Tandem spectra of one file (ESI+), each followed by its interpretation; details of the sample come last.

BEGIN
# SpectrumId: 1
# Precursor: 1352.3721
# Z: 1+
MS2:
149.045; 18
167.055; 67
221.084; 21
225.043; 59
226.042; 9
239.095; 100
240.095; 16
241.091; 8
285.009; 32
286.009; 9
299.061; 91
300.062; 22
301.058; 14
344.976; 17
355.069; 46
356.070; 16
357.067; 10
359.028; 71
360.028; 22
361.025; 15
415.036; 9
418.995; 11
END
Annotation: Likely siloxane background ion. Confidence 0.95. RT 1577 s.

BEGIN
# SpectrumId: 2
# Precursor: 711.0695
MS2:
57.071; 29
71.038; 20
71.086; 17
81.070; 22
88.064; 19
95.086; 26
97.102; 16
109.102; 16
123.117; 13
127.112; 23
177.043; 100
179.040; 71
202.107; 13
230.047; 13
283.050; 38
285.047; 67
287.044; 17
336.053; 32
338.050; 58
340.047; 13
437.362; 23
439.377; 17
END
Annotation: By mass alone: 127.112 C8H15O+, 97.102 C7H13+, 95.086 C7H11+, 81.070 C6H9+, 71.086 C5H11+. RT 1579 s.

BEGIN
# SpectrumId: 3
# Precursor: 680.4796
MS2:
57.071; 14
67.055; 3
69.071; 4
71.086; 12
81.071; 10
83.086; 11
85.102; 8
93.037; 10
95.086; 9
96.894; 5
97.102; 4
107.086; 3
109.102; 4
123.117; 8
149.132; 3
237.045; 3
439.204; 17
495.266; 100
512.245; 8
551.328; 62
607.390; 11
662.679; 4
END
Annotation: By mass alone: 95.086 C7H11+, 83.086 C6H11+, 81.071 C6H9+, 71.086 C5H11+, 57.071 C4H9+. RT 1586 s.

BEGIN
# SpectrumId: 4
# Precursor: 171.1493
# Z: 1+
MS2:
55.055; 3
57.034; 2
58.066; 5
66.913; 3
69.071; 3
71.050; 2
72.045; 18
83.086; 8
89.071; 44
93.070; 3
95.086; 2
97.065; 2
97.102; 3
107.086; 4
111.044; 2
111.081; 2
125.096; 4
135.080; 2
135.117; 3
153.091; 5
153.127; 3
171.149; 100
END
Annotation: Main product ions: 125.096 C8H13O+, 107.086 C8H11+, 89.071 C3H9N2O+, 83.086 C6H11+, 72.045 C3H6NO+, 58.066 C3H8N+. [M+H]+ of C9H18N2O; a weak lead is 3-Cyclohexyl-1,1-dimethylurea, CN(C)C(=O)NC1CCCCC1 or something close to it. Confidence 0.53. RT 1583 s.
Structure candidates for C9H18N2O [M+H]+, most likely first: 30% 3-Cyclohexyl-1,1-dimethylurea, CN(C)C(=O)NC1CCCCC1; 70% none of these

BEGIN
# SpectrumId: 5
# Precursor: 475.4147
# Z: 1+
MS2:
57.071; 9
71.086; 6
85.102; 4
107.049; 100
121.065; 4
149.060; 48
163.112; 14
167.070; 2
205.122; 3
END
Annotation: Peaks explained: 163.112 C11H15O+, 149.060 C9H9O2+, 107.049 C7H7O+, 85.102 C6H13+, 71.086 C5H11+, 57.071 C4H9+. [M+H]+ of C31H54O3; probably octadecyl 3-(3-tert-butyl-4-hydroxyphenyl)propanoate, CCCCCCCCCCCCCCCCCCOC(=O)CCc1ccc(O)c(C(C)(C)C)c1 or a near isomer. Class: Fatty Acyls. Confidence 0.71. RT 1569 s.
Structure candidates for C31H54O3 [M+H]+, most likely first: 71% octadecyl 3-(3-tert-butyl-4-hydroxyphenyl)propanoate, CCCCCCCCCCCCCCCCCCOC(=O)CCc1ccc(O)c(C(C)(C)C)c1; 4% tetradecyl 3-(3,5-ditert-butyl-4-hydroxyphenyl)propanoate, CCCCCCCCCCCCCCOC(=O)CCc1cc(C(C)(C)C)c(O)c(C(C)(C)C)c1; 25% none of these

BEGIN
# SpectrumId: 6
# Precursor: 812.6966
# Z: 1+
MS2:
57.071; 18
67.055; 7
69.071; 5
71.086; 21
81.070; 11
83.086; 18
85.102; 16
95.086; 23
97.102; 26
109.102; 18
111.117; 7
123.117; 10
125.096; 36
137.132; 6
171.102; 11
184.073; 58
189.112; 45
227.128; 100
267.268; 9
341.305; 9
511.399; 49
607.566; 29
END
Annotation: By mass alone: 125.096 C8H13O+, 109.102 C8H13+, 97.102 C7H13+, 95.086 C7H11+, 71.086 C5H11+. RT 1570 s.

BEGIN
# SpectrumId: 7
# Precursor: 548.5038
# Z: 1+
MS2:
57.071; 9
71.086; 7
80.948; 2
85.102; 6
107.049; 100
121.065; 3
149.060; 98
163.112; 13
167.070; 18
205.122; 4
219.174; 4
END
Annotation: Assigned ions: 149.060 C9H9O2+, 107.049 C7H7O+. [M+NH4]+ of C35H62O3; probably Irganox 1076, CCCCCCCCCCCCCCCCCCOC(=O)CCc1cc(C(C)(C)C)c(O)c(C(C)(C)C)c1 or a near isomer. Class: Fatty Acyls. Confidence 0.83. RT 1592 s.
Structure candidates for C35H62O3 [M+NH4]+, most likely first: 83% Irganox 1076, CCCCCCCCCCCCCCCCCCOC(=O)CCc1cc(C(C)(C)C)c(O)c(C(C)(C)C)c1; 17% none of these

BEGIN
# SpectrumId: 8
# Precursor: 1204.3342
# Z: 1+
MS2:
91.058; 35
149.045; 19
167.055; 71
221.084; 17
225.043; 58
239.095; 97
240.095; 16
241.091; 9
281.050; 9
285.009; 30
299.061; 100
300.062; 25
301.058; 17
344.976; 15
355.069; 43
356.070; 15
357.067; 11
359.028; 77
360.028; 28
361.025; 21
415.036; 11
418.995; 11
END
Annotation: Likely siloxane background ion. Confidence 0.95. RT 1566 s.

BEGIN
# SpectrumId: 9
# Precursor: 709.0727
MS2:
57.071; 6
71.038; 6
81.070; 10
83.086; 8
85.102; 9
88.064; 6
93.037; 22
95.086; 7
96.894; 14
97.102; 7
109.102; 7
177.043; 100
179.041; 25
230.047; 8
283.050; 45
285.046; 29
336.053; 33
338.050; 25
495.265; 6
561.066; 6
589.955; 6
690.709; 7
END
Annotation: By mass alone: 109.102 C8H13+, 97.102 C7H13+, 85.102 C6H13+, 83.086 C6H11+, 81.070 C6H9+. RT 1589 s.

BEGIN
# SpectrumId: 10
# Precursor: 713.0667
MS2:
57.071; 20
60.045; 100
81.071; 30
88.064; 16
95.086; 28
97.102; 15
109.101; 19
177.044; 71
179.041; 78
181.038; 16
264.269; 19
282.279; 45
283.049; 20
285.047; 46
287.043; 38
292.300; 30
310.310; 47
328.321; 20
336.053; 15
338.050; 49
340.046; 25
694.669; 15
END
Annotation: By mass alone: 109.101 C8H13+, 97.102 C7H13+, 95.086 C7H11+, 81.071 C6H9+. RT 1573 s.

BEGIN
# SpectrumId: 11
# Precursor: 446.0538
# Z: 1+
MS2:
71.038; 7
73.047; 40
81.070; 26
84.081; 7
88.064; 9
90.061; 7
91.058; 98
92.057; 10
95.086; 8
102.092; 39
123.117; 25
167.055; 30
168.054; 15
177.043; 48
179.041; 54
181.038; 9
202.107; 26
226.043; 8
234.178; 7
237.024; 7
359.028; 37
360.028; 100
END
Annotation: By mass alone: 123.117 C9H15+, 102.092 C5H12NO+, 95.086 C7H11+, 84.081 C5H10N+, 81.070 C6H9+. RT 1589 s.

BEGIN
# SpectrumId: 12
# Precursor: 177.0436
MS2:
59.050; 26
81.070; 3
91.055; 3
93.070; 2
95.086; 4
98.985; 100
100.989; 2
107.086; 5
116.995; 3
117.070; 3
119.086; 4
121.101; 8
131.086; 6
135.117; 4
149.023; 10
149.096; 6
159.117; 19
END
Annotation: By mass alone: 59.050 C3H7O+. RT 1576 s.

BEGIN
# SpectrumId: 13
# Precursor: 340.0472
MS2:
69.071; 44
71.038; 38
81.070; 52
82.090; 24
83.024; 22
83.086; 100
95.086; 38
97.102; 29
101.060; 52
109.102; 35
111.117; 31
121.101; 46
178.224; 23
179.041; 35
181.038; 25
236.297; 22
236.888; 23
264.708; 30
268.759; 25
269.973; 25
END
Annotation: By mass alone: 121.101 C9H13+, 101.060 C5H9O2+, 83.086 C6H11+, 81.070 C6H9+, 69.071 C5H9+. RT 1566 s.

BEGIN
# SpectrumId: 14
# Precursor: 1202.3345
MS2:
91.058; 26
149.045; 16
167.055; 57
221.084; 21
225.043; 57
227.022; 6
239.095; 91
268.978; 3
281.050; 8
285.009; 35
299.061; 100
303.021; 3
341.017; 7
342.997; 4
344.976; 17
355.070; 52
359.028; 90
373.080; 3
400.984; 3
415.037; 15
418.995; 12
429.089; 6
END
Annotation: Likely siloxane background ion. Confidence 0.95. RT 1566 s.

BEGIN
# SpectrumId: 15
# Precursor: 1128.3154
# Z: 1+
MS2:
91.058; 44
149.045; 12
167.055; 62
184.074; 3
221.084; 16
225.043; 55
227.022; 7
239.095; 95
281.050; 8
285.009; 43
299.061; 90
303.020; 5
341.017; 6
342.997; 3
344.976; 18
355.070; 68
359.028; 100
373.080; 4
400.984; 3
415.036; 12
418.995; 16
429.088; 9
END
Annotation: Likely siloxane background ion. Confidence 0.95. RT 1560 s.

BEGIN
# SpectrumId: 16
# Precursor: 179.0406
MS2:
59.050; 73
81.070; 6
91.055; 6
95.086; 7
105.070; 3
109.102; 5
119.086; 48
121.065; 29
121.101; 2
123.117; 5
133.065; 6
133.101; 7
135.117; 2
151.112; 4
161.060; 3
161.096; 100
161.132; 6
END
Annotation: Not annotated. RT 1573 s.

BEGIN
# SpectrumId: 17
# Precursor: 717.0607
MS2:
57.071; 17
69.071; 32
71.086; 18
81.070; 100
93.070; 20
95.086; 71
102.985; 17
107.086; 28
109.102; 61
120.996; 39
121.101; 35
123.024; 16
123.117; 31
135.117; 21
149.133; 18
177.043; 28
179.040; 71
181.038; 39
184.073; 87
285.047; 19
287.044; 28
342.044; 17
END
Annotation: By mass alone: 121.101 C9H13+, 109.102 C8H13+, 95.086 C7H11+, 81.070 C6H9+, 69.071 C5H9+. RT 1579 s.

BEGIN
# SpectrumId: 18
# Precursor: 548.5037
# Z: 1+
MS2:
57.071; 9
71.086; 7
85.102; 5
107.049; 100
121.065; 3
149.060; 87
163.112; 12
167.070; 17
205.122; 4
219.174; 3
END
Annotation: Peaks explained: 167.070 C9H11O3+, 149.060 C9H9O2+, 107.049 C7H7O+. [M+NH4]+ of C35H62O3; probably Irganox 1076, CCCCCCCCCCCCCCCCCCOC(=O)CCc1cc(C(C)(C)C)c(O)c(C(C)(C)C)c1 or a near isomer. Class: Fatty Acyls. Confidence 0.83. RT 1559 s.
Structure candidates for C35H62O3 [M+NH4]+, most likely first: 83% Irganox 1076, CCCCCCCCCCCCCCCCCCOC(=O)CCc1cc(C(C)(C)C)c(O)c(C(C)(C)C)c1; 17% none of these

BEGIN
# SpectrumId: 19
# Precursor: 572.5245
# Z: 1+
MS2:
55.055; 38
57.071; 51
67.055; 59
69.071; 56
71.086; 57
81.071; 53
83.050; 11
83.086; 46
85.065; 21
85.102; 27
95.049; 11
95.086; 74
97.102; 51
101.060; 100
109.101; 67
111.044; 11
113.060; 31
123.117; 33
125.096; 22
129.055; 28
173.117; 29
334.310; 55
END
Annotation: Fragment formulas: 109.101 C8H13+, 101.060 C5H9O2+, 95.086 C7H11+. Ion formula probably C34H70NO5+. RT 1577 s.

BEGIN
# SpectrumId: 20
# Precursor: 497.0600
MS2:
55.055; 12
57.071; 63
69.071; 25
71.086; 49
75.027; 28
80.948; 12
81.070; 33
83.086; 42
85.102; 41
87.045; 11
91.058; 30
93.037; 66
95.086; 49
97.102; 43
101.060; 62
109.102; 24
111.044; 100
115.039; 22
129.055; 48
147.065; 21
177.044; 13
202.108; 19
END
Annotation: By mass alone: 129.055 C6H9O3+, 111.044 C6H7O2+, 101.060 C5H9O2+, 95.086 C7H11+, 71.086 C5H11+. RT 1560 s.

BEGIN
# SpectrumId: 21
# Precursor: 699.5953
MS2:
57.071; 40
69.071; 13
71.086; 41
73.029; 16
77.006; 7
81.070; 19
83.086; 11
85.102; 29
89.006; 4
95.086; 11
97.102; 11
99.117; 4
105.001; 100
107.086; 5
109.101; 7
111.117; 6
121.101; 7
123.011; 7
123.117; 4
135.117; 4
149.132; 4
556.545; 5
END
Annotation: Fragment formulas: 105.001 C3H5O2S+, 85.102 C6H13+, 71.086 C5H11+, 57.071 C4H9+. Ion C42H83O5S+, likely [M+H]+ of C42H82O5S; structure open. Class: Carboxylic acids and derivatives. Confidence 0.86. RT 1576 s.
Structure candidates for C42H82O5S [M+H]+, most likely first: 30% octadecyl 3-(3-octadecoxy-3-oxopropyl)sulfinylpropanoate, CCCCCCCCCCCCCCCCCCOC(=O)CCS(=O)CCC(=O)OCCCCCCCCCCCCCCCCCC; 3% CC(C)CCCCCCCCCCCCCCCOC(=O)CC[S+]([O-])CCC(=O)OCCCCCCCCCCCCCCCC(C)C (in silico); 67% none of these

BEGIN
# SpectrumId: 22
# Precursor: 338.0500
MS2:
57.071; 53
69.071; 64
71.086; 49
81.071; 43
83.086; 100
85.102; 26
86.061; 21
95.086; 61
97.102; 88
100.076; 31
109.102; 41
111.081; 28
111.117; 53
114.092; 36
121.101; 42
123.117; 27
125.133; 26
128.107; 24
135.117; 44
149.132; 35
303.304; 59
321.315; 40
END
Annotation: By mass alone: 111.117 C8H15+, 97.102 C7H13+, 95.086 C7H11+, 83.086 C6H11+, 69.071 C5H9+. RT 1582 s.

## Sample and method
Organism listed for the study: Bathymodiolus antarcticus|1684310
Instrument: Q Exactive
Preparation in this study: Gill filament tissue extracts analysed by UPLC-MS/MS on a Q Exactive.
Material: gill filament
Data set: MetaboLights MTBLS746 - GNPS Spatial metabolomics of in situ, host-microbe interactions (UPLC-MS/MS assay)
